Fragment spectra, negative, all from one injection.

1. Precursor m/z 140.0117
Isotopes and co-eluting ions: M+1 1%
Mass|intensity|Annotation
78.959|100|O3P- metaphosphate
140.011|3|C2H7NO4P- precursor
Annotation: Likely Ethanolamine phosphate, NCCOP(=O)(O)O (C2H8NO4P, [M-H]-). (p = 0.85). tR 49 s. Energy setting: 35.
Structure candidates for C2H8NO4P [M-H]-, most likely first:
- 85% Ethanolamine phosphate, NCCOP(=O)(O)O
- 15% other

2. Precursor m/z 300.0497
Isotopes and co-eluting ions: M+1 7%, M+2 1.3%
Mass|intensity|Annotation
78.958|100|O3P-
96.969|97|H2O4P-
300.048|24|C8H15NO9P- precursor
199.000|10|C4H8O7P-
138.980|5|C2H4O5P-
Annotation: [M-H]- of C8H16NO9P; best candidate, uncertain: N-Acetyl-D-Glucosamine 6-Phosphate, CC(=O)NC1C(O)OC(COP(=O)(O)O)C(O)C1O. (p = 0.61). tR 56 s. Energy setting: 35.
Structure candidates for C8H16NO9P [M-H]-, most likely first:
- 61% N-Acetyl-D-Glucosamine 6-Phosphate, CC(=O)NC1C(O)OC(COP(=O)(O)O)C(O)C1O
- 7% CC(=O)NC(C=O)C(O)C(O)C(O)COP(=O)(O)O
- 32% other

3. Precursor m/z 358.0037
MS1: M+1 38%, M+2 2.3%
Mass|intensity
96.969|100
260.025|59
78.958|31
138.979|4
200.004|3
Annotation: Composition C6H15O13P2-; not identified further. The selected precursor is its M+1 isotope peak. (p = 0.97). tR 56 s. Energy setting: 35.

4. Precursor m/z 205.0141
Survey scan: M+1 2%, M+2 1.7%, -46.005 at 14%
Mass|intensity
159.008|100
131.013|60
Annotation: Likely inorganic or metal-containing ion. A better scan would help confirm this. (p = 0.78). tR 48 s. Energy setting: 35.

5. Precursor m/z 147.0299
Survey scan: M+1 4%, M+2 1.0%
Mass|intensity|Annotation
78.958|100|
110.985|48|
75.008|39|C2H3O3-
99.008|36|C4H3O3-
71.013|34|C3H3O2-
147.029|32|C5H7O5- precursor
129.019|22|C5H5O4-
87.008|22|C3H3O3-
111.008|15|C5H3O3-
85.029|13|C4H5O2-
103.059|13|
83.013|12|C4H3O2-
129.038|12|
101.024|7|C4H5O3-
89.024|6|C3H5O3-
102.931|5|
117.019|5|C4H5O4-
119.035|4|C4H7O4-
Annotation: Composition C5H7O5-; not identified further. (p = 0.99). tR 57 s. Energy setting: 35.

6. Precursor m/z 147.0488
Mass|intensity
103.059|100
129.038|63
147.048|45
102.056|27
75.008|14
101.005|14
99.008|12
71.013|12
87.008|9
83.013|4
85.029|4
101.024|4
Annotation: Composition C5H8NO4-; not identified further. The selected precursor is its M+1 isotope peak. The spectrum may be mixed. tR 49 s. Energy setting: 35.

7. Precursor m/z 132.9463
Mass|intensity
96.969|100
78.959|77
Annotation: Likely inorganic or metal-containing ion. A better scan would help confirm this. (p = 0.78). tR 54 s. Energy setting: 35.

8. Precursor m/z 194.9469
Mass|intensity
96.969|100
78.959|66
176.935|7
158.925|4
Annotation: Likely inorganic or metal-containing ion. (p = 0.80). tR 57 s. Energy setting: 35.

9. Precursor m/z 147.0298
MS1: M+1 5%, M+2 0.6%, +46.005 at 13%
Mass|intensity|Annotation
103.059|100|
75.008|81|C2H3O3-
78.959|80|
147.029|67|C5H7O5- precursor
71.013|58|C3H3O2-
129.038|57|
99.008|54|C4H3O3-
87.008|43|C3H3O3-
129.019|36|C5H5O4-
110.985|32|
102.055|29|
111.008|28|C5H3O3-
83.013|22|C4H3O2-
101.024|19|C4H5O3-
85.029|16|C4H5O2-
101.005|10|
72.992|9|C2HO3-
89.024|9|C3H5O3-
Annotation: Composition C5H7O5-; not identified further. (p = 0.98). tR 52 s. Energy setting: 35.

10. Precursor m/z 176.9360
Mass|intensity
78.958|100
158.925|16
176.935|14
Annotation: Likely inorganic or metal-containing ion. A better scan would help confirm this. (p = 0.78). tR 57 s. Energy setting: 35.

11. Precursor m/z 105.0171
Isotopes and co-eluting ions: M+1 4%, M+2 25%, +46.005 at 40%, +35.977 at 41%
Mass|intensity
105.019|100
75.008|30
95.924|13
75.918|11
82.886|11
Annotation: Likely inorganic or metal-containing ion. (p = 0.65). tR 49 s. Energy setting: 35.

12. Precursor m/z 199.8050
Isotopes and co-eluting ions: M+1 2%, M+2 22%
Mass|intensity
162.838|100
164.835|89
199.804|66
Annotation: Likely inorganic or metal-containing ion. A better scan would help confirm this. (p = 0.78). tR 59 s. Energy setting: 35.

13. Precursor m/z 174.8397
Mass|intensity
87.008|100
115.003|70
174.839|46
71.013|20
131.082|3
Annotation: Likely inorganic or metal-containing ion. A better scan would help confirm this. (p = 0.72) The spectrum may be mixed. tR 56 s. Energy setting: 35.

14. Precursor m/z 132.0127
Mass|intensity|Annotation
88.040|100|C3H6NO2-
115.003|23|
71.013|11|C3H3O2-
132.012|11|C4H6NO2S- precursor
114.019|5|
Annotation: Tentative composition C4H6NO2S-. Another ion of the same compound would help confirm this. (p = 0.67) The spectrum may be mixed. tR 52 s. Energy setting: 35.

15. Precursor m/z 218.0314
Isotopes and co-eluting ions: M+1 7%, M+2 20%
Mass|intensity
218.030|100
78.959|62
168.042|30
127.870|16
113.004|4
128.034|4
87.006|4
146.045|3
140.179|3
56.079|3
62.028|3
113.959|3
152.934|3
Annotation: Unknown. tR 50 s. Energy setting: 35.

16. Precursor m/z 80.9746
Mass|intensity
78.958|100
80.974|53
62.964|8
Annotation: Composition H2O3P-; not identified further. May be an in-source fragment. tR 54 s. Energy setting: 35.

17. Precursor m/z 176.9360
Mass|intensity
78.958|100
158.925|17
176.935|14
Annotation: Likely inorganic or metal-containing ion. A better scan would help confirm this. (p = 0.78). tR 52 s. Energy setting: 35.

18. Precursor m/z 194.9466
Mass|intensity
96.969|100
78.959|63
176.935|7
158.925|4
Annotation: Likely inorganic or metal-containing ion. (p = 0.80). tR 52 s. Energy setting: 35.

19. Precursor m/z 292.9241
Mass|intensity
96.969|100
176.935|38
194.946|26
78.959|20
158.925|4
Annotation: Likely inorganic or metal-containing ion. (p = 0.80). tR 55 s. Energy setting: 35.

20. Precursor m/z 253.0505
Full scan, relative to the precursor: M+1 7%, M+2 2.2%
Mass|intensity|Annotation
124.007|100|C2H6NO3S- taurine
96.969|19|
253.049|18|C7H13N2O6S- precursor
235.038|17|C7H11N2O5S-
78.959|12|
79.957|11|
191.049|8|C6H11N2O3S-
198.917|6|
154.927|4|
192.033|4|
133.014|4|
106.980|4|
216.927|3|
80.965|3|
Annotation: Likely Glutaurine, NC(CCC(=O)NCCS(=O)(=O)O)C(=O)O (C7H14N2O6S, [M-H]-). Class: Carboxylic acids and derivatives. (p = 0.80). tR 58 s. Energy setting: 35.
Structure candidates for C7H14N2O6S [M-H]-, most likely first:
- 80% Glutaurine, NC(CCC(=O)NCCS(=O)(=O)O)C(=O)O
- 20% other

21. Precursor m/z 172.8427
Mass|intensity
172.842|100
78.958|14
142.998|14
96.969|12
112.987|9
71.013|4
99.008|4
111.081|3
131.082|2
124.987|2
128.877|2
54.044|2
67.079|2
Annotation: Likely inorganic or metal-containing ion. A better scan would help confirm this. (p = 0.78) The spectrum may be mixed. tR 55 s. Energy setting: 35.

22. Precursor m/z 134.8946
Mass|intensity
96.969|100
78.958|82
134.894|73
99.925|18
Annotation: Likely inorganic or metal-containing ion. (p = 0.80). tR 57 s. Energy setting: 35.

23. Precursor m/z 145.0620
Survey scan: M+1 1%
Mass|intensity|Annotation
127.051|100|C5H7N2O2-
100.933|99|
145.061|74|C5H9N2O3- precursor
84.045|25|C4H6NO-
128.035|24|C5H6NO3-
109.040|20|C5H5N2O-
74.024|14|C2H4NO2- glycinate
88.040|9|C3H6NO2-
101.071|8|C4H9N2O-
98.973|6|
99.925|5|
Annotation: Likely Glutamine, NC(=O)CCC(N)C(=O)O (C5H10N2O3, [M-H]-). (p = 0.78). tR 50 s. Energy setting: 35.
Structure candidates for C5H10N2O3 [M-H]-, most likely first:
- 78% Glutamine, NC(=O)CCC(N)C(=O)O
- 4% 2-amino-5-hydroxyiminopentanoic acid, NC(CCC=NO)C(=O)O
- 18% other

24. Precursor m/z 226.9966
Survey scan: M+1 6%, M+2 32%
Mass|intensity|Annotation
99.008|100|C4H3O3-
112.987|83|C4HO4-
111.008|31|C5H3O3-
71.013|21|C3H3O2-
129.019|14|C5H5O4-
173.008|13|C6H5O6-
83.013|12|C4H3O2-
142.998|11|C5H3O5-
85.029|8|C4H5O2-
226.995|8|C6H8ClO7- precursor
87.008|4|C3H3O3-
Annotation: C6H8ClO7-; most likely C6H9ClO7 as [M-H]-. No structure assigned. (p = 0.80). tR 52 s. Energy setting: 35.
Structure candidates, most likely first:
- 8% O=C1OC(C(O)CO)C2(O)OC12O as [M+Cl]-
- 7% 5-[(1S)-1,2-dihydroxyethyl]-4-hydroperoxyoxolane-2,3-dione, O=C1OC(C(O)CO)C(OO)C1=O as [M+Cl]-
- 6% 5-[(1S)-1,2-dihydroxyethyl]-3,3-dihydroxyoxolane-2,4-dione, O=C1OC(C(O)CO)C(=O)C1(O)O as [M+Cl]-
- 4% O=C(O)C(O)C(O)C(Cl)C(O)C(=O)O as [M-H]- (in silico)
- 75% other

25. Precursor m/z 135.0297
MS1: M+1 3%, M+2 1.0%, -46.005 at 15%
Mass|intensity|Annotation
75.008|100|C2H3O3-
135.029|78|C4H7O5- precursor
96.969|32|
78.959|22|
117.019|8|C4H5O4-
71.013|6|C3H3O2-
72.993|5|C2HO3-
92.025|4|
89.024|4|C3H5O3-
Annotation: Tentative composition C4H7O5-. (p = 0.55). tR 49 s. Energy setting: 35.

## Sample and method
Source: Homo sapiens
Instrument: Thermo Fusion Tribrid Orbitrap
Study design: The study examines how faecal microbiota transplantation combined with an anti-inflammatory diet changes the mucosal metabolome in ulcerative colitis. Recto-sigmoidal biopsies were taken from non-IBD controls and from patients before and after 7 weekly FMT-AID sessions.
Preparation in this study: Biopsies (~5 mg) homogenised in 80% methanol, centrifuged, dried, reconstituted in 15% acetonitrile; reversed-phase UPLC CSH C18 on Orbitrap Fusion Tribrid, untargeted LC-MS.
Treatment: before FMT-AID
Material: colon biopsy
Clinical group: ulcerative colitis
Sample metadata: chromatography: Reversed phase; ACQUITY UPLC CSH C18 (100 x 1 mm, 1.7 um)
Title: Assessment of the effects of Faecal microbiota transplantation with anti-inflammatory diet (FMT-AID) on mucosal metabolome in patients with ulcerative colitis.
